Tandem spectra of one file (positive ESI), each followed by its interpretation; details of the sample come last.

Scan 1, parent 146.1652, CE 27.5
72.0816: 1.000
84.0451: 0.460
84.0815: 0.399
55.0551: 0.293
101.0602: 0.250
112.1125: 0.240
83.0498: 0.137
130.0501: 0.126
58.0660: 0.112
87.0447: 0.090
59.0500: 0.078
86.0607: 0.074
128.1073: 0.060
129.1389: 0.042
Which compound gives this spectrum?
Tentatively spermidine, NCCCCNCCCN (C7H19N3, [M+H]+). Some main peaks are unassigned, so the spectrum may be mixed.

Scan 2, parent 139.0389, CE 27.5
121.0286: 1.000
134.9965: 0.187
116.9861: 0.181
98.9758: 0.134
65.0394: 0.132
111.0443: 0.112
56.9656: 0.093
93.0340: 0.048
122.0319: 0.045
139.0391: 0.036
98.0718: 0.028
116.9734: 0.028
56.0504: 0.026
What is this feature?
Likely formula C7H6O3 ([M+H]+, ion C7H7O3+).
Peaks:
- 65.0394 C5H5+ (loss of C2H2O3)
- 93.0340 C6H5O+ (loss of CH2O2)
- 111.0443 C6H7O2+ (loss of CO)
- 121.0286 C7H5O2+ (loss of H2O)
- 139.0391 precursor

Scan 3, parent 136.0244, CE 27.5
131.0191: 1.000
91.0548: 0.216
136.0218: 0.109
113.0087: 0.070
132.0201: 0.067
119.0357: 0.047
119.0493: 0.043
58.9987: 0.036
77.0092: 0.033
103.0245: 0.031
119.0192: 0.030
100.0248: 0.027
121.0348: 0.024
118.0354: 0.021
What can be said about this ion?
Likely magnesium adduct ion: MgC5H6NO2+.

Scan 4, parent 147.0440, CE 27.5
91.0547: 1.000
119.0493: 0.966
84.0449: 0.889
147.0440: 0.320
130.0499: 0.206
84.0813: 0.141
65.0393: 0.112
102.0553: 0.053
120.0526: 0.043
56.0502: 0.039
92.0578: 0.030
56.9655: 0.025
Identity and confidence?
Losses from the precursor: CO to 119.0493. Low-mass fragments fit 91.0547 C7H7+, 84.0813 C5H10N+, 84.0449 C4H6NO+.

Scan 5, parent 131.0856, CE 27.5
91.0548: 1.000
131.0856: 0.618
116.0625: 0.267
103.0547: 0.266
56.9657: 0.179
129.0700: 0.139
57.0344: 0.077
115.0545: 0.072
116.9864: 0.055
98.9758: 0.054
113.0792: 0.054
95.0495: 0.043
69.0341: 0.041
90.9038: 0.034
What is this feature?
Ion formula probably C10H11+. The call may need more than this one scan.
Peaks:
- 91.0548 C7H7+ (loss of C3H4)
- 103.0547 C8H7+ (loss of C2H4)
- 115.0545 C9H7+ (loss of CH4)
- 116.0625 C9H8+•
- 131.0856 precursor

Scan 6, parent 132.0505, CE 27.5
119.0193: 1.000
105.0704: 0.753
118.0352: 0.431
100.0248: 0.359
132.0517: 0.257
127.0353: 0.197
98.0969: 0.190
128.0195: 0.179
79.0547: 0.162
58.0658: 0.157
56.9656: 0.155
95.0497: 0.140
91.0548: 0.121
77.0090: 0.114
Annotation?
Likely magnesium adduct ion: MgC3H10NO3+.

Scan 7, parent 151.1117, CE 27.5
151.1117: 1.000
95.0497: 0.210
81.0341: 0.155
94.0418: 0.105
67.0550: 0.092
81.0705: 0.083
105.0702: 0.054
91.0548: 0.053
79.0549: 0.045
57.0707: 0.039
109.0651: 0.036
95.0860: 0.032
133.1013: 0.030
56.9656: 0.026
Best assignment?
Tentatively (5-pentylfuran-2-yl)methanol, CCCCCc1ccc(CO)o1 (C10H16O2, [M+H-H2O]+).
Possible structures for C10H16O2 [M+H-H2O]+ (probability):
- 0.63 (5-pentylfuran-2-yl)methanol, CCCCCc1ccc(CO)o1
- 0.37 not listed
Peaks:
- 57.0707 C4H9+ (loss of C6H6O)
- 67.0550 C5H7+ (loss of C5H8O)
- 79.0549 C6H7+ (loss of C4H8O)
- 81.0341 C5H5O+ (loss of C5H10)
- 81.0705 C6H9+ (loss of C4H6O)
- 91.0548 C7H7+ (loss of C3H8O)
- 94.0418 C6H6O+•
- 95.0497 C6H7O+ (loss of C4H8)
- 95.0860 C7H11+ (loss of C3H4O)
- 105.0702 C8H9+ (loss of C2H6O)
- 109.0651 C7H9O+ (loss of C3H6)
- 133.1013 C10H13+ (loss of H2O)
- 151.1117 precursor

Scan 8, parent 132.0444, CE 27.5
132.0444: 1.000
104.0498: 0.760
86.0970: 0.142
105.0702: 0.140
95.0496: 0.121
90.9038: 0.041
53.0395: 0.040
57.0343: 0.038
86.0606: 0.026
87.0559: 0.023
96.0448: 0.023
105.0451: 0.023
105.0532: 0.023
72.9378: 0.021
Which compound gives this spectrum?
Ion formula probably C8H6NO+. The call may need more than this one scan.
Peaks:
- 104.0498 C7H6N+ (loss of CO)
- 132.0444 precursor

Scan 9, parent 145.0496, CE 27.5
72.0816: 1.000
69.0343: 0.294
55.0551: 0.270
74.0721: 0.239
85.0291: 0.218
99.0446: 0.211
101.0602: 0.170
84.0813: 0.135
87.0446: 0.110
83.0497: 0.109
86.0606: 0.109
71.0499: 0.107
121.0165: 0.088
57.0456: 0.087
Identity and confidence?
Losses from the precursor: CO2 to 101.0602, CH2O2 to 99.0446, C2H4O2 to 85.0291, C2H2O3 to 71.0499. Low-mass fragments fit 101.0602 C5H9O2+, 99.0446 C5H7O2+, 87.0446 C4H7O2+, 85.0291 C4H5O2+, 83.0497 C5H7O+.

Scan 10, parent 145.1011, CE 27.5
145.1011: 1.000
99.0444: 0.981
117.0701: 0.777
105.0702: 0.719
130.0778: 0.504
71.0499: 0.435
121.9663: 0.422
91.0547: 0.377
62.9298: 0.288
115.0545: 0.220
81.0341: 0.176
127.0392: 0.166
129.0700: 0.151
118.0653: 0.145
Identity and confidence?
Composition C11H13+; not identified further.
Peaks:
- 91.0547 C7H7+ (loss of C4H6)
- 105.0702 C8H9+ (loss of C3H4)
- 115.0545 C9H7+ (loss of C2H6)
- 117.0701 C9H9+ (loss of C2H4)
- 129.0700 C10H9+ (loss of CH4)
- 130.0778 C10H10+•
- 145.1011 precursor

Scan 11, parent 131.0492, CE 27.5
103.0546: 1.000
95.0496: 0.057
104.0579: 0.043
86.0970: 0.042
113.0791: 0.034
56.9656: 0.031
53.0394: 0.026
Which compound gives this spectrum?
Ion formula probably C9H7O+. The call may need more than this one scan.
Possible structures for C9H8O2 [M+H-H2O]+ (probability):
- 0.30 Cinnamic acid, O=C(O)C=Cc1ccccc1
- 0.70 not listed
Peaks:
- 103.0546 C8H7+ (loss of CO)

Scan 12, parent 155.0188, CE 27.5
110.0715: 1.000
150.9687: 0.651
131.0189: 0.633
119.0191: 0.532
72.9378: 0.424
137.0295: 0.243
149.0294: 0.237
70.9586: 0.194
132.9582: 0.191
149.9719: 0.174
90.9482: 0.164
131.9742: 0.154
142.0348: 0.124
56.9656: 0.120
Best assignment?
Likely magnesium adduct ion: MgC5H7O4+.

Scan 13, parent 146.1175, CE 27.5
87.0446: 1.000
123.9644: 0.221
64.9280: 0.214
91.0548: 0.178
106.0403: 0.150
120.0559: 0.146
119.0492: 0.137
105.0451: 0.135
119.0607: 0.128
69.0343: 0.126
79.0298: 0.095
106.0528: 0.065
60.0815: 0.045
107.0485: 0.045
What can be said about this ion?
Tentatively Acetylcholine, CC(=O)OCC[N+](C)(C)C (C7H16NO2, [M]+).

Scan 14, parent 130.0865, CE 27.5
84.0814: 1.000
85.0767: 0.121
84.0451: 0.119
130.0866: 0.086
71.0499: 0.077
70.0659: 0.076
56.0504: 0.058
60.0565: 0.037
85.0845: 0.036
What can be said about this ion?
Tentatively Pipecolic acid, O=C(O)C1CCCCN1 (C6H11NO2, [M+H]+). Likely class: Carboxylic acids and derivatives.
Possible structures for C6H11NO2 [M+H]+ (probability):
- 0.68 Pipecolic acid, O=C(O)C1CCCCN1
- 0.32 not listed
Peaks:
- 56.0504 C3H6N+ (loss of C3H6O2)
- 70.0659 C4H8N+ (loss of C2H4O2)
- 71.0499 C4H7O+ (loss of C2H5NO)
- 84.0451 C4H6NO+ (loss of C2H6O)
- 84.0814 C5H10N+ (loss of CH2O2)
- 130.0866 precursor

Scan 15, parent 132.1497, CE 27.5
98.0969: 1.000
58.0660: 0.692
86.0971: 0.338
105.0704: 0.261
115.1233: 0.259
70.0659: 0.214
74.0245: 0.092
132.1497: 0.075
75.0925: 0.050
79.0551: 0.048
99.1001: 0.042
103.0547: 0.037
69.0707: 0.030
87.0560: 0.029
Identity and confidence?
Ion formula probably C6H18N3+. The call may need more than this one scan.
Peaks:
- 58.0660 C3H8N+ (loss of C3H10N2)
- 70.0659 C4H8N+ (loss of C2H10N2)
- 75.0925 C3H11N2+ (loss of C3H7N)
- 86.0971 C5H12N+ (loss of CH6N2)
- 115.1233 C6H15N2+ (loss of NH3)
- 132.1497 precursor

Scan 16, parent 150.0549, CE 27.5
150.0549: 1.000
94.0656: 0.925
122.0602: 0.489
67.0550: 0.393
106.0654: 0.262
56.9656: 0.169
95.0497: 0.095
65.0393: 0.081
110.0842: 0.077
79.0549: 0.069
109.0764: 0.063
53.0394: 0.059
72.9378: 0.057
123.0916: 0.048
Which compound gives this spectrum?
Likely Pyridoxal, Cc1ncc(CO)c(C=O)c1O (C8H9NO3, [M+H-H2O]+). Likely class: Pyridines and derivatives.
Possible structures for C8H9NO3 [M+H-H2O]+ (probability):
- 0.74 Pyridoxal, Cc1ncc(CO)c(C=O)c1O
- 0.26 not listed
Peaks:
- 53.0394 C4H5+ (loss of C4H3NO2)
- 65.0393 C5H5+ (loss of C3H3NO2)
- 67.0550 C5H7+ (loss of C3HNO2)
- 79.0549 C6H7+ (loss of C2HNO2)
- 94.0656 C6H8N+ (loss of C2O2)
- 95.0497 C6H7O+ (loss of C2HNO)
- 106.0654 C7H8N+ (loss of CO2)
- 122.0602 C7H8NO+ (loss of CO)
- 150.0549 precursor

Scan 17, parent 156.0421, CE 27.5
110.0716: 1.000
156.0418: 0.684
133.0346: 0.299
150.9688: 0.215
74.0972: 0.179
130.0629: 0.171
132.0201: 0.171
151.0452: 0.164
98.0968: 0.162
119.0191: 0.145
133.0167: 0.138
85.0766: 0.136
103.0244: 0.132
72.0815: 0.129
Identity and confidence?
Unknown.

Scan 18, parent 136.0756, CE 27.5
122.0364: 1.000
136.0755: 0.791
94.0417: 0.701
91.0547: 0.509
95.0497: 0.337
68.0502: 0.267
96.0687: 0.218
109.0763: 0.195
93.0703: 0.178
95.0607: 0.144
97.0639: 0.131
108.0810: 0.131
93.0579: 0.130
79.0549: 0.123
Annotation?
Composition C8H10NO+; not identified further.
Peaks:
- 68.0502 C4H6N+ (loss of C4H4O)
- 79.0549 C6H7+ (loss of C2H3NO)
- 91.0547 C7H7+ (loss of CH3NO)
- 93.0703 C7H9+ (loss of HNCO)
- 94.0417 C6H6O+•
- 95.0497 C6H7O+ (loss of C2H3N)
- 108.0810 C7H10N+ (loss of CO)
- 136.0755 precursor

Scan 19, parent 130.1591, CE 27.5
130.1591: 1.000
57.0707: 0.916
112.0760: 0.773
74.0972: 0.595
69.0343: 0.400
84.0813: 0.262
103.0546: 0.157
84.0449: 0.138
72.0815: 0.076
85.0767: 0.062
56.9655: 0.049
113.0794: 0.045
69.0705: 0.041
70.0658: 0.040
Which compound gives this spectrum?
Composition C8H20N+; not identified further.

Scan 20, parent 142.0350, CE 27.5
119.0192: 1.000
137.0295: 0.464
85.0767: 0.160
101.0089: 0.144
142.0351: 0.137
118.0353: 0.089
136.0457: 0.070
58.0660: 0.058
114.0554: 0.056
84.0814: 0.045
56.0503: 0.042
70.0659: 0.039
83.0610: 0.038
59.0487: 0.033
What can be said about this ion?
Likely magnesium adduct ion: MgC4H8NO3+.

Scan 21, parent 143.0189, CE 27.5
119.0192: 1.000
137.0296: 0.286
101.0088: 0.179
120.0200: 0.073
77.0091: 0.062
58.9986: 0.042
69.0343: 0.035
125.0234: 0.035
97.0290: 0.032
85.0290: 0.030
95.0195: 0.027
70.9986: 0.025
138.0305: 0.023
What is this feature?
Likely magnesium adduct ion: MgC4H7O4+.

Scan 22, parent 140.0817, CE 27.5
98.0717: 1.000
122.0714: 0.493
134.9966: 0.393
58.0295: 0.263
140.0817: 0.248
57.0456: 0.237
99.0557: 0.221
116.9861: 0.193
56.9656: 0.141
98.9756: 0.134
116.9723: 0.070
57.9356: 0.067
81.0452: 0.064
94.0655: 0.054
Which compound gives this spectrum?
Likely formula C6H9N3O ([M+H]+, ion C6H10N3O+).
Peaks:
- 57.0456 C2H5N2+ (loss of C4H5NO)
- 58.0295 C2H4NO+ (loss of C4H6N2)
- 81.0452 C4H5N2+ (loss of C2H5NO)
- 98.0717 C4H8N3+ (loss of C2H2O)
- 99.0557 C4H7N2O+ (loss of C2H3N)
- 122.0714 C6H8N3+ (loss of H2O)
- 140.0817 precursor

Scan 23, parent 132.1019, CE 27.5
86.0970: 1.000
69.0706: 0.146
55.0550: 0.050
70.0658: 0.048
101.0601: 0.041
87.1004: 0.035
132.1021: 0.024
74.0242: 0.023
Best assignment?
[M+H]+ of C6H13NO2; a weak lead is Isoleucine, CCC(C)C(N)C(=O)O or something close to it. Likely class: Carboxylic acids and derivatives.
Possible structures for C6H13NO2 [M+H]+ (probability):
- 0.52 Isoleucine, CCC(C)C(N)C(=O)O
- 0.09 Leucine, CC(C)CC(N)C(=O)O
- 0.03 Norleucine, CCCCC(N)C(=O)O
- 0.36 not listed
Peaks:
- 55.0550 C4H7+ (loss of C2H7NO2)
- 69.0706 C5H9+ (loss of CH5NO2)
- 70.0658 C4H8N+ (loss of C2H6O2)
- 86.0970 C5H12N+ (loss of CH2O2)
- 101.0601 C5H9O2+ (loss of CH5N)
- 132.1021 precursor

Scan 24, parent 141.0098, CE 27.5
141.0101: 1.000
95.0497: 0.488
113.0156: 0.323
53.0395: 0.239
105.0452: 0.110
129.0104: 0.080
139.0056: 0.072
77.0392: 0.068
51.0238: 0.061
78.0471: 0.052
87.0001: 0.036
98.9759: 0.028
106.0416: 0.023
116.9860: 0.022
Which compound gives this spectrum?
Likely formula C7H5ClO ([M+H]+, ion C7H6ClO+). Likely class: Benzene and substituted derivatives.
Possible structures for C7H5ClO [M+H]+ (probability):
- 0.41 4-Chlorobenzaldehyde, O=Cc1ccc(Cl)cc1
- 0.13 2-Chlorobenzaldehyde, O=Cc1ccccc1Cl
- 0.10 3-chlorobenzaldehyde, O=Cc1cccc(Cl)c1
- 0.36 not listed
Peaks:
- 51.0238 C4H3+ (loss of C3H3ClO)
- 53.0395 C4H5+ (loss of C3HClO)
- 77.0392 C6H5+ (loss of CHClO)
- 78.0471 C6H6+•
- 87.0001 C4H4Cl+ (loss of C3H2O)
- 113.0156 C6H6Cl+ (loss of CO)

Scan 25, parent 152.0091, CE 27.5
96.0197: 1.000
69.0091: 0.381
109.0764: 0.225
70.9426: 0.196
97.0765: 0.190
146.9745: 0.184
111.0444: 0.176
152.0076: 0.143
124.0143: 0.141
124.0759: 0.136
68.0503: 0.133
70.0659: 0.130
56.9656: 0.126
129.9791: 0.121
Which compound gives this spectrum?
Ion formula probably C5H2N3O3+.

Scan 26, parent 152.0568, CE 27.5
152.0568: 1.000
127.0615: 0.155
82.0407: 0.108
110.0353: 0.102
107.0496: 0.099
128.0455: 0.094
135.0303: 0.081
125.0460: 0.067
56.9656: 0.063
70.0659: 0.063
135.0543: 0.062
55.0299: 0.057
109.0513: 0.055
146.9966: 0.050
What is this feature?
Composition C5H6N5O+; not identified further.

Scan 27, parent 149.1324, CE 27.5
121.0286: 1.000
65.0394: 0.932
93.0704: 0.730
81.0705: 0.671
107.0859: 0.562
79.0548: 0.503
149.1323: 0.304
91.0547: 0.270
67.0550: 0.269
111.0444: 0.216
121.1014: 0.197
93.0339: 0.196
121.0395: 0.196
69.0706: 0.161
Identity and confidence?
Composition C11H17+; not identified further.
Peaks:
- 65.0394 C5H5+ (loss of C6H12)
- 67.0550 C5H7+ (loss of C6H10)
- 69.0706 C5H9+ (loss of C6H8)
- 79.0548 C6H7+ (loss of C5H10)
- 81.0705 C6H9+ (loss of C5H8)
- 91.0547 C7H7+ (loss of C4H10)
- 93.0704 C7H9+ (loss of C4H8)
- 107.0859 C8H11+ (loss of C3H6)
- 121.1014 C9H13+ (loss of C2H4)
- 149.1323 precursor

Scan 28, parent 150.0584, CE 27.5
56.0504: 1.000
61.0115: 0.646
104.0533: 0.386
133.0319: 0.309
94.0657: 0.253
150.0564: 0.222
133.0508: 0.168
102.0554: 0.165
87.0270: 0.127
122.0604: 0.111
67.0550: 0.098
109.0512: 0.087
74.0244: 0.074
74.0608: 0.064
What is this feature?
Likely Methionine, CSCCC(N)C(=O)O (C5H11NO2S, [M+H]+). Likely class: Carboxylic acids and derivatives.
Possible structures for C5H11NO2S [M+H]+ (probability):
- 0.89 Methionine, CSCCC(N)C(=O)O
- 0.11 not listed
Peaks:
- 56.0504 C3H6N+ (loss of C2H6O2S)
- 61.0115 C2H5S+ (loss of C3H7NO2)
- 67.0550 C5H7+ (loss of H5NO2S)
- 74.0244 C2H4NO2+ (loss of C3H8S)
- 74.0608 C3H8NO+ (loss of C2H4OS)
- 87.0270 C4H7S+ (loss of CH5NO2)
- 102.0554 C4H8NO2+ (loss of CH4S)
- 104.0533 C4H10NS+ (loss of CH2O2)
- 133.0319 C5H9O2S+ (loss of NH3)

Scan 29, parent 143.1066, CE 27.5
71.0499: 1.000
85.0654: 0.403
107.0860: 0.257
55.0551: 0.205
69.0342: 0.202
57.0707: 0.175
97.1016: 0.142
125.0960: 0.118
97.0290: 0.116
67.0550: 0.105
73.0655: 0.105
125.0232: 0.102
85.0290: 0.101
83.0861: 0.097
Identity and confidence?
Likely formula C8H14O2 ([M+H]+, ion C8H15O2+).
Peaks:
- 55.0551 C4H7+ (loss of C4H8O2)
- 57.0707 C4H9+ (loss of C4H6O2)
- 67.0550 C5H7+ (loss of C3H8O2)
- 69.0342 C4H5O+ (loss of C4H10O)
- 71.0499 C4H7O+ (loss of C4H8O)
- 73.0655 C4H9O+ (loss of C4H6O)
- 83.0861 C6H11+ (loss of C2H4O2)
- 85.0290 C4H5O2+ (loss of C4H10)
- 85.0654 C5H9O+ (loss of C3H6O)
- 97.1016 C7H13+ (loss of CH2O2)
- 107.0860 C8H11+ (loss of 2 H2O)
- 125.0960 C8H13O+ (loss of H2O)

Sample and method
Organism listed for the study: Cucurbita moschata
Mass spectrometer: Q Exactive
Title: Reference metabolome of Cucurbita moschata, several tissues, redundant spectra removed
